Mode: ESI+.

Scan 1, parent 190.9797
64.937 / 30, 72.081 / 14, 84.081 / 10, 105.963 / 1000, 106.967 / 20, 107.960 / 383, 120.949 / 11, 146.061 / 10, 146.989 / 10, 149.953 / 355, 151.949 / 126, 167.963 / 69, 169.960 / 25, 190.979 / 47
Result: Reads as inorganic or metal-containing ion. Estimated probability 0.80. RT 5.9 min.

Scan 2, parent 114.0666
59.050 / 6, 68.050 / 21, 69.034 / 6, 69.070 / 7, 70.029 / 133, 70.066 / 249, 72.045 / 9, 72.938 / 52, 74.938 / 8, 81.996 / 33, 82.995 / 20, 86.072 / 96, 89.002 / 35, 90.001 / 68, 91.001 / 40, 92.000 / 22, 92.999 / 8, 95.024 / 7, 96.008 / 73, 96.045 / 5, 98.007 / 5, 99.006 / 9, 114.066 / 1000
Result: Ion formula C4H8N3O+; adduct and structure open. RT 5.9 min.

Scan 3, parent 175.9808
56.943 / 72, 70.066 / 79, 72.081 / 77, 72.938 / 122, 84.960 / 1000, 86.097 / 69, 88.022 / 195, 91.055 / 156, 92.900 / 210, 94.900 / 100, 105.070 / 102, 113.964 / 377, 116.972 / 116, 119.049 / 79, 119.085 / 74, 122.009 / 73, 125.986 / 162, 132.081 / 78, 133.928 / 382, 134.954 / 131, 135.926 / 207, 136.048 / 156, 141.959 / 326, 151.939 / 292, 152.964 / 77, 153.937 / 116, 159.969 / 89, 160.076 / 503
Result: Reads as inorganic or metal-containing ion. Estimated probability 0.80. RT 5.9 min.

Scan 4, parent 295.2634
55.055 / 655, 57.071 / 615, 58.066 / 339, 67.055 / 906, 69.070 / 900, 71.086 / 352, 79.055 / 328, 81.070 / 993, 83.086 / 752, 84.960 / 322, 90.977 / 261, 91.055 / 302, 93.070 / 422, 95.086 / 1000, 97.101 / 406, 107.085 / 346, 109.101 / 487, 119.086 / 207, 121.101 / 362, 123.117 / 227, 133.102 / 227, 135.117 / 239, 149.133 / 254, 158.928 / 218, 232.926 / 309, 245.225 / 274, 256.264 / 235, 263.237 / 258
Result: Tentatively the lipid FA 18:1;O methyl ester (C19H36O3, [M+H-H2O]+). Estimated probability 0.63. RT 5.9 min.
Peaks:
55.055 = C4H7+
57.071 = C4H9+
67.055 = C5H7+
69.070 = C5H9+
71.086 = C5H11+
79.055 = C6H7+
81.070 = C6H9+
83.086 = C6H11+
91.055 = C7H7+
93.070 = C7H9+
95.086 = C7H11+
97.101 = C7H13+
107.085 = C8H11+
109.101 = C8H13+
119.086 = C9H11+
121.101 = C9H13+
123.117 = C9H15+
133.102 = C10H13+
135.117 = C10H15+
149.133 = C11H17+
263.237 = C18H31O+

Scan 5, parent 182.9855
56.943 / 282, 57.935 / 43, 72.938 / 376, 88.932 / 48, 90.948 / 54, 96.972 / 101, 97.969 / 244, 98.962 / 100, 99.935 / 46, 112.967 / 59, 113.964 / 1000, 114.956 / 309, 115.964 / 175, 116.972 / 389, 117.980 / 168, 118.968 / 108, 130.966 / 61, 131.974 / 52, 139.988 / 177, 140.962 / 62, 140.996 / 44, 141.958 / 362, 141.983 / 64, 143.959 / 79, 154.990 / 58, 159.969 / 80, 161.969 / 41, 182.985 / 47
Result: Reads as inorganic or metal-containing ion. Estimated probability 0.65. RT 5.9 min.

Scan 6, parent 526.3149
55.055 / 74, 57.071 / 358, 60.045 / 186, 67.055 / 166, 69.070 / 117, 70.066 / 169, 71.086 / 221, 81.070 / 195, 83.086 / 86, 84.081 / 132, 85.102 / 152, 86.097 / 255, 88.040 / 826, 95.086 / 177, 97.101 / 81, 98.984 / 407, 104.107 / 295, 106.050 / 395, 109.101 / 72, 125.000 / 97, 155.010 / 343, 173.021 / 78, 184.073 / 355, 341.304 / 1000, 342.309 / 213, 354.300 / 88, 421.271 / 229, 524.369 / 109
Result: Ion formula C24H49NO9P+; adduct and structure open. Likely class: Glycerophospholipids. Estimated probability 1.00. RT 5.9 min.
Peaks:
55.055 = C4H7+
57.071 = C4H9+
60.045 = C2H6NO+
67.055 = C5H7+
69.070 = C5H9+
70.066 = C4H8N+
71.086 = C5H11+
81.070 = C6H9+
83.086 = C6H11+
84.081 = C5H10N+
85.102 = C6H13+
86.097 = C5H12N+
88.040 = C3H6NO2+
95.086 = C7H11+
97.101 = C7H13+
98.984 = H4O4P+
104.107 = C5H14NO+
106.050 = C3H8NO3+
109.101 = C8H13+
125.000 = C2H6O4P+
155.010 = C3H8O5P+
173.021 = C3H10O6P+
184.073 = C5H15NO4P+
354.300 = C21H40NO3+
421.271 = C21H42O6P+

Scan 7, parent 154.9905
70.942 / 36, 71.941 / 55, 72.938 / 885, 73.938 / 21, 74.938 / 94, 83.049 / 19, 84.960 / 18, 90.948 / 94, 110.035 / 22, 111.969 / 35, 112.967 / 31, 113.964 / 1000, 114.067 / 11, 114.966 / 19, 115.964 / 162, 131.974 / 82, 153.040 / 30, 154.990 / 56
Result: Reads as inorganic or metal-containing ion. Estimated probability 0.80. RT 5.9 min.

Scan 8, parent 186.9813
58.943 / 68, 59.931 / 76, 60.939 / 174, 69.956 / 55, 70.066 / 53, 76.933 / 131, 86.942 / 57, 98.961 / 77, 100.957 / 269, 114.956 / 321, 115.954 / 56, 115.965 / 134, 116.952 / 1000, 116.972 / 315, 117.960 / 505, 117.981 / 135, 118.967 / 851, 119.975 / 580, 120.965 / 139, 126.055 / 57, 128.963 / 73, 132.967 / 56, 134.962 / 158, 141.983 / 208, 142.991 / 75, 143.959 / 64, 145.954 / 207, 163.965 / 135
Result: Reads as inorganic or metal-containing ion. Estimated probability 0.80. RT 5.9 min.

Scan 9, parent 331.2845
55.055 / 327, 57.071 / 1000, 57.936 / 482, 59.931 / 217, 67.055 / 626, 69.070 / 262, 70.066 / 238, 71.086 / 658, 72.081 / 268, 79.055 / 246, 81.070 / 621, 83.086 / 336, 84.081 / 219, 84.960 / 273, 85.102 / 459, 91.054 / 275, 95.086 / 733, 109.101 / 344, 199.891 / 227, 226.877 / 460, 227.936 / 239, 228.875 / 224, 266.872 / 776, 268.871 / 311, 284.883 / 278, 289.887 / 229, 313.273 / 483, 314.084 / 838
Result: Small ions: 109.101 C8H13+, 95.086 C7H11+, 91.054 C7H7+, 85.102 C6H13+, 84.081 C5H10N+, 83.086 C6H11+, 81.070 C6H9+, 79.055 C6H7+, 72.081 C4H10N+, 71.086 C5H11+, 70.066 C4H8N+, 69.070 C5H9+, 67.055 C5H7+, 57.071 C4H9+, 55.055 C4H7+. Possible markers: 91.054 (benzyl or tropylium), 84.081 (lysine or pipecolate immonium), 70.066 (proline immonium). RT 5.9 min.

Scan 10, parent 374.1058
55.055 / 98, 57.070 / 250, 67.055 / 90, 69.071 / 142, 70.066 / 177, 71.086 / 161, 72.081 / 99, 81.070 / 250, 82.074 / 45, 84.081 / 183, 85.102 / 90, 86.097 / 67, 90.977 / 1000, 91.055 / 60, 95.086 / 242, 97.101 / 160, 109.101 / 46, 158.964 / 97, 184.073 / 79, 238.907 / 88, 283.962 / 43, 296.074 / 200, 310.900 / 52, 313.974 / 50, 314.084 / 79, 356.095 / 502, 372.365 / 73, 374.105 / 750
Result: Ion C13H21NNaO10+, likely [M+Na]+ of C13H21NO10; structure open. This scan alone may not settle the call. Estimated probability 0.74. RT 5.9 min.
Peaks:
55.055 = C4H7+
57.070 = C4H9+
67.055 = C5H7+
69.071 = C5H9+
70.066 = C4H8N+
71.086 = C5H11+
72.081 = C4H10N+
81.070 = C6H9+
84.081 = C5H10N+
85.102 = C6H13+
86.097 = C5H12N+
91.055 = C7H7+
95.086 = C7H11+
97.101 = C7H13+
109.101 = C8H13+
296.074 = C11H15NNaO7+
314.084 = C11H17NNaO8+
356.095 = C13H19NNaO9+
374.105 = C13H21NNaO10+ precursor
Chance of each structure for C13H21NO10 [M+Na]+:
N-Acetyl-9-O-acetylneuraminic acid, CC(=O)NC1C(O)CC(O)(C(=O)O)OC1C(O)C(O)COC(C)=O 0.11
CC(=O)NC1C(OC(C)=O)CC(O)(C(=O)O)OC1C(O)C(O)CO 0.06
7-O-Acetyl-N-acetylneuraminic acid, CC(=O)NC1C(O)CC(O)(C(=O)O)OC1C(OC(C)=O)C(O)CO 0.03
CC(=O)NC1C(C(O)C(O)CO)OC(O)(C(=O)O)CC1(O)C(C)=O 0.03
CC(=O)NC1C(O)CC(O)(C(=O)O)OC1C(O)C(CO)OC(C)=O 0.03
other 0.74

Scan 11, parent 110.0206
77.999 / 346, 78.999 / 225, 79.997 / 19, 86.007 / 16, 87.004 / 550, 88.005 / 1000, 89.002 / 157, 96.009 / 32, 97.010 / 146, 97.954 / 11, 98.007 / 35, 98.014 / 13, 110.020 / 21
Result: Likely magnesium adduct ion: MgC2H4N3O+. This scan alone may not settle the call. Estimated probability 0.89. RT 5.9 min.

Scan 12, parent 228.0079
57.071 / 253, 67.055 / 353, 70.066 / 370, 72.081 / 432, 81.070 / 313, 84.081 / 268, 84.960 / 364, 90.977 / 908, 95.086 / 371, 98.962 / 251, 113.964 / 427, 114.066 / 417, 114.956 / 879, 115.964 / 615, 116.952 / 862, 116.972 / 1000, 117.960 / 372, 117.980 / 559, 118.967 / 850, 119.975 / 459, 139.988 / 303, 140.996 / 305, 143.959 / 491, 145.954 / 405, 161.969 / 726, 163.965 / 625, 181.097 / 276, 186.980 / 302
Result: Reads as inorganic or metal-containing ion. Estimated probability 0.80. RT 5.9 min.

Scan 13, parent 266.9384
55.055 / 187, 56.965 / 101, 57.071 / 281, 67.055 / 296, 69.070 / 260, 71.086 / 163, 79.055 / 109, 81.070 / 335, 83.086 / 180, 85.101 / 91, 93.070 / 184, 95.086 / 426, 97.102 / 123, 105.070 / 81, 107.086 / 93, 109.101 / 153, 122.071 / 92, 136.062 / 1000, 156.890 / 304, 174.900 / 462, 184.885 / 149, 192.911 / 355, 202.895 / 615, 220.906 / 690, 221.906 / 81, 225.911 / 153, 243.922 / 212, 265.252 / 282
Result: Reads as inorganic or metal-containing ion. This scan alone may not settle the call. Estimated probability 0.78. RT 5.9 min.

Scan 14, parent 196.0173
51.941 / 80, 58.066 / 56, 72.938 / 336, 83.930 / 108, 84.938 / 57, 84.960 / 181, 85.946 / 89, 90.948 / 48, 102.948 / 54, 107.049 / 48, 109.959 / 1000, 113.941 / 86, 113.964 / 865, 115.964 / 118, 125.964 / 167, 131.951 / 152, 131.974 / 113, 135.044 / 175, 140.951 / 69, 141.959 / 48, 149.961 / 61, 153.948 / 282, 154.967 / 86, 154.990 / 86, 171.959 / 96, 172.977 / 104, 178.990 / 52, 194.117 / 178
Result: Reads as inorganic or metal-containing ion. Estimated probability 0.80. RT 6.0 min.

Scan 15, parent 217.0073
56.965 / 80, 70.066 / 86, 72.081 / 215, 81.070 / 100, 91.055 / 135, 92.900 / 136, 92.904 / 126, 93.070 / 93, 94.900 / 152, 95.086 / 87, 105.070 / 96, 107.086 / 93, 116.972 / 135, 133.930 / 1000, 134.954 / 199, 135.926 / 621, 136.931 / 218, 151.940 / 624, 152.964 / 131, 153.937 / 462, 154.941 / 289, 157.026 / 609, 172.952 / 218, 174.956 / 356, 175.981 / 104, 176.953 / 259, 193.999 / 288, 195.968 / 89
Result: Reads as inorganic or metal-containing ion. This scan alone may not settle the call. Estimated probability 0.78. RT 5.9 min.

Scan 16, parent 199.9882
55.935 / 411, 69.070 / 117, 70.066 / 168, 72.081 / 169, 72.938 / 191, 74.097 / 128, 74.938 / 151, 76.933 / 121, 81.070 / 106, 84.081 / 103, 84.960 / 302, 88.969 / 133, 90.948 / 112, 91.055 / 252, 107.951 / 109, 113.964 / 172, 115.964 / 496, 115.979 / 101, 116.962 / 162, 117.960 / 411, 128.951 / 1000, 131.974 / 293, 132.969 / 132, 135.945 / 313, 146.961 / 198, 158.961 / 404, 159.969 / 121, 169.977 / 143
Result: Reads as inorganic or metal-containing ion. Estimated probability 0.80. RT 5.9 min.

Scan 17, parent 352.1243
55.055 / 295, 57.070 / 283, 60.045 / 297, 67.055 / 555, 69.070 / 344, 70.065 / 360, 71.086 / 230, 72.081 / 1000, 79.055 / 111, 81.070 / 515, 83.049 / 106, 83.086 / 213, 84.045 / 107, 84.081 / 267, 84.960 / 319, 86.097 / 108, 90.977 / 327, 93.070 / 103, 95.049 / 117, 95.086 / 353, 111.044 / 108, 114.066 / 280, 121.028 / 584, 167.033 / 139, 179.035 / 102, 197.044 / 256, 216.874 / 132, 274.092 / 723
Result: Tentative composition C13H22NO10+. Estimated probability 0.61. RT 6.0 min.
Peaks:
55.055 = C4H7+
57.070 = C4H9+
60.045 = C2H6NO+
67.055 = C5H7+
69.070 = C5H9+
70.065 = C4H8N+
71.086 = C5H11+
72.081 = C4H10N+
79.055 = C6H7+
81.070 = C6H9+
83.049 = C5H7O+
83.086 = C6H11+
84.045 = C4H6NO+
84.081 = C5H10N+
86.097 = C5H12N+
93.070 = C7H9+
95.049 = C6H7O+
95.086 = C7H11+
111.044 = C6H7O2+
121.028 = C7H5O2+
167.033 = C8H7O4+
179.035 = C9H7O4+
274.092 = C11H16NO7+
Chance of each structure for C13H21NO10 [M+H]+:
N-Acetyl-9-O-acetylneuraminic acid, CC(=O)NC1C(O)CC(O)(C(=O)O)OC1C(O)C(O)COC(C)=O 0.24
CC(=O)NC1C(OC(C)=O)CC(O)(C(=O)O)OC1C(O)C(O)CO 0.13
7-O-Acetyl-N-acetylneuraminic acid, CC(=O)NC1C(O)CC(O)(C(=O)O)OC1C(OC(C)=O)C(O)CO 0.12
CC(=O)NC1C(O)CC(OC(C)=O)(C(=O)O)OC1C(O)C(O)CO 0.04
other 0.47

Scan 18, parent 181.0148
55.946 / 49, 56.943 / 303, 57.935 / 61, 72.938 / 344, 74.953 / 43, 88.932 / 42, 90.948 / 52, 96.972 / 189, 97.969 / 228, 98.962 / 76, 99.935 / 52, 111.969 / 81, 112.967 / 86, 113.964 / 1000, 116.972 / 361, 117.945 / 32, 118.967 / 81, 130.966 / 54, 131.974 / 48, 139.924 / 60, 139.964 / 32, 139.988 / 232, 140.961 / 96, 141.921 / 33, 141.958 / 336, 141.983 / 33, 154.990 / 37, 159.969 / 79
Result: Reads as inorganic or metal-containing ion. Estimated probability 0.80. RT 5.9 min.

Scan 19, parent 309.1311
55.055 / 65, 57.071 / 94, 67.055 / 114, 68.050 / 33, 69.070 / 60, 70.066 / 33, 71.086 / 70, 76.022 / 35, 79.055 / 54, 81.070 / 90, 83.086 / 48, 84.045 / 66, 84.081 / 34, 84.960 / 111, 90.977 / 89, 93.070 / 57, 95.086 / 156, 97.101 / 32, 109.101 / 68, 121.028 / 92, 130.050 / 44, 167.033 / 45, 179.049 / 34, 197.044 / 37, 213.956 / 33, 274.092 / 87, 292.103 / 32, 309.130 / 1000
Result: Tentative composition C11H21N2O8+. This spectrum alone may not be enough to confirm it. Estimated probability 0.62. RT 5.9 min.
Peaks:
55.055 = C4H7+
57.071 = C4H9+
67.055 = C5H7+
68.050 = C4H6N+
69.070 = C5H9+
70.066 = C4H8N+
71.086 = C5H11+
79.055 = C6H7+
81.070 = C6H9+
83.086 = C6H11+
84.045 = C4H6NO+
84.081 = C5H10N+
93.070 = C7H9+
95.086 = C7H11+
97.101 = C7H13+
109.101 = C8H13+
121.028 = C7H5O2+
130.050 = C5H8NO3+
167.033 = C8H7O4+
197.044 = C9H9O5+
274.092 = C11H16NO7+
292.103 = C11H18NO8+
309.130 = C11H21N2O8+ precursor
Chance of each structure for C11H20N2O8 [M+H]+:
NC(=O)CCC(NC1OC(CO)C(O)C(O)C1O)C(=O)O 0.14
NC(=O)CCC(NC1(CO)OC(CO)C(O)C1O)C(=O)O 0.04
other 0.82

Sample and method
Organism or sample type: Mus musculus
Mass spectrometer: Q Exactive Plus
Health: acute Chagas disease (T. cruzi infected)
Time: 10 days of treatment
Intestine segment position: C
Treatment: benznidazole
Material: large intestine tissue
Study: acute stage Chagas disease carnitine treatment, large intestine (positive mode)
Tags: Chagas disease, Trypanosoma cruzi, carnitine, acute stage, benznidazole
